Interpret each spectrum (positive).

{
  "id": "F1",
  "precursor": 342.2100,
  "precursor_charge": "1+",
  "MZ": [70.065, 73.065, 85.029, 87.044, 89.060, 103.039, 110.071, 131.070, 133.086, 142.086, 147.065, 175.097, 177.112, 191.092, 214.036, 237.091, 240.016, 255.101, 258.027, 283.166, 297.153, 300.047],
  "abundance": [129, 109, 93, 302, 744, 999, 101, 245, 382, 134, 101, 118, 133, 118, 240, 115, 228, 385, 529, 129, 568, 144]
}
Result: Mass differences fit C2H7N to 297.153. Low-mass fragments fit 142.086 C7H12NO2+, 133.086 C6H13O3+, 131.070 C6H11O3+, 110.071 C5H8N3+, 103.039 C4H7O3+, 89.060 C4H9O2+, 87.044 C4H7O2+, 85.029 C4H5O2+, 73.065 C4H9O+, 70.065 C4H8N+. Possible markers: 133.086 (polyethylene glycol unit), 89.060 (polyethylene glycol unit). Observed at 1.5 min.

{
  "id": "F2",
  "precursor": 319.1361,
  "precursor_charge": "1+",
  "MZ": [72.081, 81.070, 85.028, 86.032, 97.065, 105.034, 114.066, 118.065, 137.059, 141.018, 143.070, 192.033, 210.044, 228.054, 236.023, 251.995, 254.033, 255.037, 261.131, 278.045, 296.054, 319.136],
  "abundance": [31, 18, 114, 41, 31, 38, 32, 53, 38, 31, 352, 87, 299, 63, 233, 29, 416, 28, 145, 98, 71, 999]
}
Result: Probably not a sample metabolite as such: calcium adduct ion, CaC12H27N2O3S+. Observed at 1.4 min.

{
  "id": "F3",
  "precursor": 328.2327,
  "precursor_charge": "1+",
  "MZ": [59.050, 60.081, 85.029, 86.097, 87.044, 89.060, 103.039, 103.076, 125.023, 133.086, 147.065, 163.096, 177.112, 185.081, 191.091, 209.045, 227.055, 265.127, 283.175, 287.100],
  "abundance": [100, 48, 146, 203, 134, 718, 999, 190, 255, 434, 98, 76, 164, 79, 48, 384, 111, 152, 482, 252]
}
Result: Tentative composition C14H34NO7+. Class: Organooxygen compounds. Observed at 1.5 min.
Annotated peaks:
- m/z 59.050 C3H7O+
- m/z 85.029 C4H5O2+
- m/z 87.044 C4H7O2+
- m/z 89.060 C4H9O2+
- m/z 103.039 C4H7O3+
- m/z 103.076 C5H11O2+
- m/z 125.023 C6H5O3+
- m/z 133.086 C6H13O3+
- m/z 147.065 C6H11O4+
- m/z 163.096 C7H15O4+
- m/z 177.112 C8H17O4+
- m/z 283.175 C12H27O7+ (loss of C2H7N)

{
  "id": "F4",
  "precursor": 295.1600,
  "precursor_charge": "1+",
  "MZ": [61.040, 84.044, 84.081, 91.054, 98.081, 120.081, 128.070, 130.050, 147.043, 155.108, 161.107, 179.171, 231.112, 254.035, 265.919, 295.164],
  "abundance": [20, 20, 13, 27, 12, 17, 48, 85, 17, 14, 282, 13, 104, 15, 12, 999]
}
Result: Low-mass fragments fit 161.107 C10H13N2+, 130.050 C5H8NO3+, 120.081 C8H10N+, 91.054 C7H7+, 84.044 C4H6NO+. Observed at 1.6 min.

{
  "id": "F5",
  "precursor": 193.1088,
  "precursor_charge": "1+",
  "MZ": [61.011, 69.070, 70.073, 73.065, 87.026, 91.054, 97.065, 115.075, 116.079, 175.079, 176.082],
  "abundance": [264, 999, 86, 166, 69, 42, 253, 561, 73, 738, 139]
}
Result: Ion formula C8H18NO2S+; adduct and structure open. What was isolated is the M+1 isotope of that ion. Observed at 1.6 min.

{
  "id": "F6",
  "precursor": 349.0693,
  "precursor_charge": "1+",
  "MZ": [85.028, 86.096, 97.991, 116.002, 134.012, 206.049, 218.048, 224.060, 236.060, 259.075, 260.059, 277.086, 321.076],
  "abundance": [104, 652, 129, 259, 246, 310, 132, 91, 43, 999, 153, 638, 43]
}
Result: Probably not a sample metabolite as such: calcium adduct ion, CaC14H17N2O6+. Observed at 1.6 min.

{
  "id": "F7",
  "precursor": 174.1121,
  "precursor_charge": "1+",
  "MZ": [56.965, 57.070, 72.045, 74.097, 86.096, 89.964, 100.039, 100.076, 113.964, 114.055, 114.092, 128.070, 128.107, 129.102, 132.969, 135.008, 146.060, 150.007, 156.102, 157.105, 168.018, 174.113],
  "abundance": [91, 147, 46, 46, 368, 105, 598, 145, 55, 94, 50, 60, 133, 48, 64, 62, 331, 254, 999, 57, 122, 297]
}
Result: Likely formula C8H15NO3 ([M+H]+, ion C8H16NO3+). Observed at 1.4 min.
Annotated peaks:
- m/z 57.070 C4H9+
- m/z 72.045 C3H6NO+
- m/z 74.097 C4H12N+
- m/z 86.096 C5H12N+ (loss of C3H4O3)
- m/z 100.039 C4H6NO2+ (loss of C4H10O)
- m/z 100.076 C5H10NO+ (loss of C3H6O2)
- m/z 114.055 C5H8NO2+ (loss of C3H8O)
- m/z 114.092 C6H12NO+ (loss of C2H4O2)
- m/z 128.070 C6H10NO2+ (loss of C2H6O)
- m/z 128.107 C7H14NO+ (loss of CH2O2)
- m/z 156.102 C8H14NO2+ (loss of H2O)
- m/z 174.113 C8H16NO3+ (precursor)

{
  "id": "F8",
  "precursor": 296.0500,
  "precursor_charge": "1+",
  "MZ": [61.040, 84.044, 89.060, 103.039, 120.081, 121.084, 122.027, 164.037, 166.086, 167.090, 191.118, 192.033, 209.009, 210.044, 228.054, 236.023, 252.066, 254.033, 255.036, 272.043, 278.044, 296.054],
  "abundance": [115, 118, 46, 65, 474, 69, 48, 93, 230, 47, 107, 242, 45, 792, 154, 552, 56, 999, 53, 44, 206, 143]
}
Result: Low-mass fragments fit 103.039 C4H7O3+, 84.044 C4H6NO+. Observed at 1.4 min.

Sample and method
Organism: Homo sapiens
MS platform: Q Exactive
Preparation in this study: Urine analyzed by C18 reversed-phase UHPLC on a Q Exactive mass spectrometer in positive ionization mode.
Study design: Urine metabolomics of children and adolescents comparing healthy participants with those with type 1 diabetes. Untargeted LC-MS/MS profiling of urine samples, with solvent blanks, washes and standard mixes as controls.
Sample metadata: method: C18 RP-UHPLC positive mode, Q Exactive; material: urine; clinical group: healthy
Dataset: SEED Grants - - Urine
Keywords: GNPS, Urine, SEED Grants, Metabolomics
Repository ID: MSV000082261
